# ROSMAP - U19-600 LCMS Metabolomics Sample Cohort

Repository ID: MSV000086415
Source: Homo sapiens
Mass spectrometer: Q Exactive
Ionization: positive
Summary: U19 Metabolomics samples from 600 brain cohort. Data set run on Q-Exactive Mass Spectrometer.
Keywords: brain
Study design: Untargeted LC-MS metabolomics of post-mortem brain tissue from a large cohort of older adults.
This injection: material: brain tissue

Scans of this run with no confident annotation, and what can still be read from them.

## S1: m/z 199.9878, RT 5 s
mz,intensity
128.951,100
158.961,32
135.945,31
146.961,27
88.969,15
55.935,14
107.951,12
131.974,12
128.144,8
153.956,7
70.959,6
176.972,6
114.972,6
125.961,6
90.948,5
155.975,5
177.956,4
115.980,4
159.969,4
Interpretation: Reads as inorganic or metal-containing ion. Confidence 0.80.

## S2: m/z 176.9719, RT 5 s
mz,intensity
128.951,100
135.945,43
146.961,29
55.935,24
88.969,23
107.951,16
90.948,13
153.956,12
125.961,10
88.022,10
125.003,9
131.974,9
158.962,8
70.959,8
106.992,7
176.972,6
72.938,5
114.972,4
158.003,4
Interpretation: Reads as inorganic or metal-containing ion. Confidence 0.80.

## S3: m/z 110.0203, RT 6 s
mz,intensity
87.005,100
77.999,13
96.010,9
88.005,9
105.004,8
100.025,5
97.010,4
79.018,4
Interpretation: Reads as magnesium adduct ion (MgC2H4N3O+). A better scan would help confirm this. Confidence 0.89.

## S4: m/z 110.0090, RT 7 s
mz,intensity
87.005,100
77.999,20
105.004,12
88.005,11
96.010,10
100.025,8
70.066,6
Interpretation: Reads as magnesium adduct ion (MgC3H4NO2+). Confidence 0.94.

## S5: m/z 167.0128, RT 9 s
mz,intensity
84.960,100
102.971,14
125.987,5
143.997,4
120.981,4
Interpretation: Reads as inorganic or metal-containing ion. Confidence 0.80.

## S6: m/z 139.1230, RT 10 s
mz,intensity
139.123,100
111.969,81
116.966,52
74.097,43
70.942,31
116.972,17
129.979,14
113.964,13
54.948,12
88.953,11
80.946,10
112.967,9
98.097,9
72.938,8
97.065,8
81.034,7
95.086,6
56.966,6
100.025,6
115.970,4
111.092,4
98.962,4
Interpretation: Ion formula probably C8H15N2+. Another ion of the same compound would help confirm this. Some main peaks are unassigned, so the spectrum may be mixed.

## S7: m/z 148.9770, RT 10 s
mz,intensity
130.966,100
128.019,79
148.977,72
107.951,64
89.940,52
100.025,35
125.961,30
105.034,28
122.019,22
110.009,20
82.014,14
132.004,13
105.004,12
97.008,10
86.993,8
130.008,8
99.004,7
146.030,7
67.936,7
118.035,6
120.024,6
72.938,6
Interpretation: Reads as inorganic or metal-containing ion. Confidence 0.80.

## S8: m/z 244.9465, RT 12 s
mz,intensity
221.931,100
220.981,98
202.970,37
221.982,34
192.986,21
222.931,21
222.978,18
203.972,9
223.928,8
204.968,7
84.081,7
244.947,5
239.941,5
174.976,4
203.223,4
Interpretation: Reads as inorganic or metal-containing ion. Confidence 0.80.

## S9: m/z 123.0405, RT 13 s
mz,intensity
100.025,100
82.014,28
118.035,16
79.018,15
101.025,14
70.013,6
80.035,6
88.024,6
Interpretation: Reads as magnesium adduct ion (MgC4H7N2O+). Confidence 0.87.

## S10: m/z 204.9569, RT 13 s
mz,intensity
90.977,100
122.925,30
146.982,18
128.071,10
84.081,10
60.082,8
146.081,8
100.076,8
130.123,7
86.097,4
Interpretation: Reads as inorganic or metal-containing ion. A better scan would help confirm this. Confidence 0.78.

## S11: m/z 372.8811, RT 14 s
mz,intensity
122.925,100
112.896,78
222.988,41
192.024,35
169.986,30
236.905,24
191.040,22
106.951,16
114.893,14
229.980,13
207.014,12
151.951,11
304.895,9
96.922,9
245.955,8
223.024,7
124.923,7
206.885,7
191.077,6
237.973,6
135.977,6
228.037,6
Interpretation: Reads as inorganic or metal-containing ion. Confidence 0.65.

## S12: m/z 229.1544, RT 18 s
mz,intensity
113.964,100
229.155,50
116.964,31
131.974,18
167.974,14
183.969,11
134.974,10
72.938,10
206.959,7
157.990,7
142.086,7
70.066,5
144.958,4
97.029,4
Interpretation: Ion formula C11H21N2O3+; adduct and structure open. A better scan would help confirm this. Some main peaks are unassigned, so the spectrum may be mixed.

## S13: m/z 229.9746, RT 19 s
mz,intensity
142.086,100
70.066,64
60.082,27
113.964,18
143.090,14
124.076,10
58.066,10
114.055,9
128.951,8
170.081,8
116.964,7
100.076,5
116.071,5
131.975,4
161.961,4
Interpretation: Reads as inorganic or metal-containing ion. A better scan would help confirm this. Confidence 0.78.

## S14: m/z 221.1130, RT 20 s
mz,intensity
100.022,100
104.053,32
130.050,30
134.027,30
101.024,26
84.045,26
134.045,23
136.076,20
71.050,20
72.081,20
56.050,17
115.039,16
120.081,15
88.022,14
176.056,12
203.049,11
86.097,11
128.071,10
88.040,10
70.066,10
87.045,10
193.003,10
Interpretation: Ion formula probably C8H17N2O5+. A better scan would help confirm this.

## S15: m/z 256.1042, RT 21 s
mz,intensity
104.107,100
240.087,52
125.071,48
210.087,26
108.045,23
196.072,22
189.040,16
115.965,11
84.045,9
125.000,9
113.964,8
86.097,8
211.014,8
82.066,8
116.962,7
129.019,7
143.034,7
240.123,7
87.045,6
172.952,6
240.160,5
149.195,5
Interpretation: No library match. No formula scored well. Fragments with one fitting formula: 125.071 C6H9N2O+, 108.045 C6H6NO+, 104.107 C5H14NO+, 87.045 C4H7O2+. Often a marker: 104.107 (choline); isomers are possible.

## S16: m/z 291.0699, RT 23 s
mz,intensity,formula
159.028,100,C5H4N4NaO+
268.891,32,
250.880,18,
291.070,8,precursor
86.097,5,
160.031,4,
Interpretation: Tentatively Inosine, O=c1nc[nH]c2c1ncn2C1OC(CO)C(O)C1O (C10H12N4O5, [M+Na]+). Confidence 0.59.
Chance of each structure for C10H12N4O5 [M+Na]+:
Inosine, O=c1nc[nH]c2c1ncn2C1OC(CO)C(O)C1O 0.59
O=C1N=CN=C2C1C=NN2C1OC(CO)C(O)C1O 0.04
not listed 0.37

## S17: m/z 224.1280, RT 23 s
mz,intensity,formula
60.082,100,C3H10N+ protonated trimethylamine
165.055,87,C9H9O3+
224.128,70,precursor
123.044,51,C7H7O2+
147.044,31,C9H7O2+
119.049,20,C8H7O+
166.058,9,
124.047,4,
127.039,4,C6H7O3+
95.049,4,C6H7O+
155.975,4,
Interpretation: Likely tyrosine betaine, C[N+](C)(C)C(Cc1ccc(O)cc1)C(=O)O (C12H18NO3, [M]+). Confidence 0.73.
Chance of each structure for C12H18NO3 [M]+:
tyrosine betaine, C[N+](C)(C)C(Cc1ccc(O)cc1)C(=O)O 0.73
not listed 0.27

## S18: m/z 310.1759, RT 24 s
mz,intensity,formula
213.123,100,C10H17N2O3+
70.066,80,C4H8N+
310.177,33,precursor
98.061,25,C5H8NO+
126.055,24,C6H8NO2+
116.071,23,C5H10NO2+
195.112,8,C10H15N2O2+
262.083,8,
226.050,7,
268.891,7,
130.050,7,C5H8NO3+
261.299,7,
167.118,7,C9H15N2O+
121.029,7,C7H5O2+
168.818,7,
144.012,6,
147.991,6,
74.068,6,
147.017,6,
91.886,5,
131.856,5,
Interpretation: [M+H]+ of C15H23N3O4; probably Pro-Pro-Pro, O=C(O)C1CCCN1C(=O)C1CCCN1C(=O)C1CCCN1 or a near isomer. Likely class: Polypeptides. Confidence 0.77.
Chance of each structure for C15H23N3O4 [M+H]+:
Pro-Pro-Pro, O=C(O)C1CCCN1C(=O)C1CCCN1C(=O)C1CCCN1 0.77
not listed 0.23

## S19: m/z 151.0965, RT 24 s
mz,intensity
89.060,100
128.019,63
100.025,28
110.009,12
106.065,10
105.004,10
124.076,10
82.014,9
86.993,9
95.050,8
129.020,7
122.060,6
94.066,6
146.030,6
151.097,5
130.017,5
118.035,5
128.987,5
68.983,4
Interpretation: Likely Triethylene glycol, OCCOCCOCCO (C6H14O4, [M+H]+).

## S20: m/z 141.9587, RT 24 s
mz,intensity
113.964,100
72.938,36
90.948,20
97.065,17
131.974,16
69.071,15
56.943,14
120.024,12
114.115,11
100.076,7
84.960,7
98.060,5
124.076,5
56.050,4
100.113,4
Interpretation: Reads as inorganic or metal-containing ion. Confidence 0.80.

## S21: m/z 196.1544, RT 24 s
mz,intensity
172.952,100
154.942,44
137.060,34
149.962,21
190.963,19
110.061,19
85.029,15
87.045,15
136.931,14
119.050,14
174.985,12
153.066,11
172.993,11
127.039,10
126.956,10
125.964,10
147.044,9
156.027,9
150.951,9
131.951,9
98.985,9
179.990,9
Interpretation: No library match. No formula scored well.

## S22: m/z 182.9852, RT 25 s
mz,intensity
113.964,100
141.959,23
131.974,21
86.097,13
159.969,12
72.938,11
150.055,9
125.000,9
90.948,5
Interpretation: Reads as inorganic or metal-containing ion. Confidence 0.80.
